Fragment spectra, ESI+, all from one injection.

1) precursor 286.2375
DOMINANT [> 50 %]:
86.0965 [C5H12N+]; 132.1009 [C6H14NO2+ loss of C10H18O]
INTERMEDIATE [15–50 %]:
133.1052; 155.1416 [C10H19O+ loss of C6H13NO2]
MINOR [≤ 15 %]:
80.9463; 86.0599; 90.9772; 95.0840; 99.9798; 116.0712 [C5H10NO2+ loss of C11H22O]; 134.1785; 156.9308; 184.0018; 214.9140; 217.0388; 223.1781; 234.0763; 240.2368; 245.8718; 251.0968; 251.1461; 266.9133
ID: Tentatively Leu-C10:0, CCCCCCCCCC(=O)NC(CC(C)C)C(=O)O or a related isomer (C16H31NO3, [M+H]+). This scan alone may not settle the call. Confidence 0.60. Retention 4.4 min.
Possible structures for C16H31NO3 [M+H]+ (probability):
  Leu-C10:0, CCCCCCCCCC(=O)NC(CC(C)C)C(=O)O 39%
  2-(decanoylamino)hexanoic acid, CCCCCCCCCC(=O)NC(CCCC)C(=O)O 6%
  2-(decanoylamino)-3-methylpentanoic acid, CCCCCCCCCC(=O)NC(C(=O)O)C(C)CC (in silico) 4%
  not listed 51%

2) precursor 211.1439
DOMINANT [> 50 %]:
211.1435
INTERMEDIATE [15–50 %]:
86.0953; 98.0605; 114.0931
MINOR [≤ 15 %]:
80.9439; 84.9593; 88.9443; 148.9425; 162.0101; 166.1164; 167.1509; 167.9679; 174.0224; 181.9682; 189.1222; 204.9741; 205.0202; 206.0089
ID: C11H19N2O2+; most likely C11H18N2O2 as [M+H]+. No structure assigned. Retention 4.4 min.

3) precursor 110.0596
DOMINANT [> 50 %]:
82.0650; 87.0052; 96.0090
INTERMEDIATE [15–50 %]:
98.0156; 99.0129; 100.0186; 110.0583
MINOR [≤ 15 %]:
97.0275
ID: Tentative composition C6H8NO+. May be an in-source fragment. Some main peaks are unassigned, so the spectrum may be mixed. Retention 4.2 min.

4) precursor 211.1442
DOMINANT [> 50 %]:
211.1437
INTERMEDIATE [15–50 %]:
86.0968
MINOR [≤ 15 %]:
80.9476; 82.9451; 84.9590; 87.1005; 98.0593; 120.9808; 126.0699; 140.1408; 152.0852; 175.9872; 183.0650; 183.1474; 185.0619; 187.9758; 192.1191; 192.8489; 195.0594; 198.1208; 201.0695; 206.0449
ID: The ion is C11H19N2O2+. Retention 4.5 min.

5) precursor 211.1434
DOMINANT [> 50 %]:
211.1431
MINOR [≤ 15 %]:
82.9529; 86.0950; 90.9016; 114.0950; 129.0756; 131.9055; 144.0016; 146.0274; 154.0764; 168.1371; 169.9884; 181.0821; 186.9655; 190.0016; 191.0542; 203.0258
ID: The ion is C11H19N2O2+. This scan alone may not settle the call. Retention 4.1 min.

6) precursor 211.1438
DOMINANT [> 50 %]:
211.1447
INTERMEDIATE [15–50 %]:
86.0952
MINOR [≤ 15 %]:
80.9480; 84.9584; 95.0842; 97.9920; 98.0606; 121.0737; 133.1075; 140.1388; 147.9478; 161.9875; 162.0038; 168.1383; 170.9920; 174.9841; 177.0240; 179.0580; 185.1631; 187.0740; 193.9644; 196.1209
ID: The ion is C11H19N2O2+. This scan alone may not settle the call. Retention 4.4 min.

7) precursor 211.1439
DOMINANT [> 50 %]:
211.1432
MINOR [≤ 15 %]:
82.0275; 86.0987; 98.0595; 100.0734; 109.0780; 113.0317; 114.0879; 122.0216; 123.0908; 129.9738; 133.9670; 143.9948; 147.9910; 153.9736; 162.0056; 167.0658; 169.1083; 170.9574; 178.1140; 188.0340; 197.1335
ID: C11H19N2O2+; most likely C11H18N2O2 as [M+H]+. No structure assigned. Retention 4.3 min.

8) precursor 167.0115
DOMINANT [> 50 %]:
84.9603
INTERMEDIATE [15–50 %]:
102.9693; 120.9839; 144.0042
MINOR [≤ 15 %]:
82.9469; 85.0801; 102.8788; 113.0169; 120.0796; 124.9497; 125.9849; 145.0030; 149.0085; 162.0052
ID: Likely inorganic or metal-containing ion. Confidence 0.80. Retention 4.3 min.

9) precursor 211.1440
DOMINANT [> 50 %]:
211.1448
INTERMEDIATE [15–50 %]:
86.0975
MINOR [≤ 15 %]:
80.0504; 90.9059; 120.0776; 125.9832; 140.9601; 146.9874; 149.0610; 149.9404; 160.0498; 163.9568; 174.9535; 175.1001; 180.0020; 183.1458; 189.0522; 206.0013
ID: C11H19N2O2+; most likely C11H18N2O2 as [M+H]+. No structure assigned. Retention 4.4 min.

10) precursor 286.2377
DOMINANT [> 50 %]:
132.1010 [C6H14NO2+ loss of C10H18O]
INTERMEDIATE [15–50 %]:
86.0958 [C5H12N+]; 155.1457
MINOR [≤ 15 %]:
80.9484; 95.0849 [C7H11+ loss of C9H21NO3]; 105.0903 [C5H13O2+ loss of C11H19NO]; 113.0577; 116.0723; 131.8544; 133.1024; 135.0018; 137.1295; 141.0218; 151.1445; 178.1348; 184.9835; 203.0681; 232.9951; 240.2440; 253.1226; 268.2346; 286.2410
ID: Tentatively Leu-C10:0, CCCCCCCCCC(=O)NC(CC(C)C)C(=O)O or a related isomer (C16H31NO3, [M+H]+). This scan alone may not settle the call. Confidence 0.60. Retention 4.4 min.
Possible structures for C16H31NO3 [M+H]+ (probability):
  Leu-C10:0, CCCCCCCCCC(=O)NC(CC(C)C)C(=O)O 39%
  2-(decanoylamino)hexanoic acid, CCCCCCCCCC(=O)NC(CCCC)C(=O)O 6%
  2-(decanoylamino)-3-methylpentanoic acid, CCCCCCCCCC(=O)NC(C(=O)O)C(C)CC (in silico) 4%
  not listed 51%

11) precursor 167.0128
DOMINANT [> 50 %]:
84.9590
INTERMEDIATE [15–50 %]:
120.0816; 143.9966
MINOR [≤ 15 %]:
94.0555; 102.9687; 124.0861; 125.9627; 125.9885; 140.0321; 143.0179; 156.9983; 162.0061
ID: Likely inorganic or metal-containing ion. Confidence 0.80. Retention 4.0 min.

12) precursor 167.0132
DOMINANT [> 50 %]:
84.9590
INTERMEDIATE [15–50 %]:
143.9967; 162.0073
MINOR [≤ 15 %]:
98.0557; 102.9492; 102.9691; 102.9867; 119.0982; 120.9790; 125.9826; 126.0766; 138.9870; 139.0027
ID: Likely inorganic or metal-containing ion. Confidence 0.80. Retention 4.3 min.

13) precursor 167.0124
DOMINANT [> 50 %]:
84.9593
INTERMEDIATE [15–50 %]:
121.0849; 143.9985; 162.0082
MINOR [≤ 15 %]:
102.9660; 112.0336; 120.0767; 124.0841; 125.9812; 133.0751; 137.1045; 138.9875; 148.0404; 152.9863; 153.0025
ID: Likely inorganic or metal-containing ion. Confidence 0.80. Retention 4.3 min.

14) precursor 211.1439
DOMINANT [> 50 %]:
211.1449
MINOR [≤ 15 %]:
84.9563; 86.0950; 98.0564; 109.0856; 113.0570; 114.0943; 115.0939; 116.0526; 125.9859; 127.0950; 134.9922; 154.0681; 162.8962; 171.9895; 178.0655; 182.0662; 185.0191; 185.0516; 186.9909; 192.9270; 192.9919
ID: Tentative composition C11H19N2O2+. Retention 4.4 min.

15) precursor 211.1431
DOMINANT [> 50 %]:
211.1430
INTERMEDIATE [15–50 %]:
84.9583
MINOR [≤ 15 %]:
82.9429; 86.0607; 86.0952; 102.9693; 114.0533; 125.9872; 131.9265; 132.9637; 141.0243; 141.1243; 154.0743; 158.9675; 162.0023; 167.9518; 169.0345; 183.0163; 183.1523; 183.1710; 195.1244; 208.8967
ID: The ion is C11H19N2O2+. This scan alone may not settle the call. Retention 4.3 min.

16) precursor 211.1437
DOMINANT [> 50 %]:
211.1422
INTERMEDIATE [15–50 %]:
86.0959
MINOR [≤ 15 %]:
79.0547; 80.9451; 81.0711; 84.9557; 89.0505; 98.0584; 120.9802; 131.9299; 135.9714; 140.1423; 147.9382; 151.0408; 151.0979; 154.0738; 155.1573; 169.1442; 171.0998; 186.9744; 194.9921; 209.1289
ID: The ion is C11H19N2O2+. Retention 4.4 min.

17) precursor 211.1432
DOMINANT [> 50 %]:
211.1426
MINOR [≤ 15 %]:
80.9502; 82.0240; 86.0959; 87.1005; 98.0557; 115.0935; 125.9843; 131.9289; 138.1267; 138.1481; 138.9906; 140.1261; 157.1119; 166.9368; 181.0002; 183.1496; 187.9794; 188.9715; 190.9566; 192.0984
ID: The ion is C11H19N2O2+. This scan alone may not settle the call. Retention 4.2 min.

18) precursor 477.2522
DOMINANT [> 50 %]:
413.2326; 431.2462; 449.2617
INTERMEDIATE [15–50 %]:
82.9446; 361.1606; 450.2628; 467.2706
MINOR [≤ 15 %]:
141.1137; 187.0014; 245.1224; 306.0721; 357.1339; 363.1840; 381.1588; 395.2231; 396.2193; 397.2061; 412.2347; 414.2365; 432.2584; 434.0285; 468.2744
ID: Precursor loses CH2O2 to 431.2462. Retention 4.1 min.

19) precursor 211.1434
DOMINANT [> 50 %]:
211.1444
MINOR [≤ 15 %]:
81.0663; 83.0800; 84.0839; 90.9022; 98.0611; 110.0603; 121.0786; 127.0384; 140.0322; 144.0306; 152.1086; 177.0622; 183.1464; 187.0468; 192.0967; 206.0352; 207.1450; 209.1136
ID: The ion is C11H19N2O2+. This scan alone may not settle the call. Retention 4.2 min.

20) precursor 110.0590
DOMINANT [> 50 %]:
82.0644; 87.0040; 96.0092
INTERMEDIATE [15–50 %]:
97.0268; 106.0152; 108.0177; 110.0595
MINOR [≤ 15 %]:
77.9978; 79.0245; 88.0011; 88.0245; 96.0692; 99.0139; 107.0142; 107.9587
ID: Precursor loses CO to 82.0644. Low-mass fragments fit 82.0644 C5H8N+. Retention 4.2 min.

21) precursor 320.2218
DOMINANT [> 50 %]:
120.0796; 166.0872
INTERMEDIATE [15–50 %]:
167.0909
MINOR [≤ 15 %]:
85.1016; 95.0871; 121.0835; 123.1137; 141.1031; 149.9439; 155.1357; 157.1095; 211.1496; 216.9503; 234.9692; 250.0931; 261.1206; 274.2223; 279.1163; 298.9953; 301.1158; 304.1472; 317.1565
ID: The ion is C19H30NO3+. This scan alone may not settle the call. Retention 4.5 min.

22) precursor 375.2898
DOMINANT [> 50 %]:
357.2773 [C24H37O2+ loss of H2O]
INTERMEDIATE [15–50 %]:
147.1173 [C11H15+]; 163.1483 [C12H19+]; 358.2831
MINOR [≤ 15 %]:
79.0492; 99.0449; 121.1009 [C9H13+]; 128.0373; 133.1082; 135.1370; 187.1478 [C14H19+ loss of C10H20O3]; 193.1178; 207.1420; 221.0743; 223.1753; 241.0489; 247.9485; 285.0132; 285.1067; 321.1062; 330.9505; 359.2778
ID: Tentative composition C24H39O3+. Confidence 0.86. Retention 4.1 min.

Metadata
Source given for the study: Homo sapiens
MS platform: maXis
Extract: SPE, 100% methanol elution
Setting: anaerobic
Medium: brain heart infusion broth
Strain: Propionibacterium propionicum F0230
Method: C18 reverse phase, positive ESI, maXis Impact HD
Material: culture supernatant
Study: HMP cultures full set
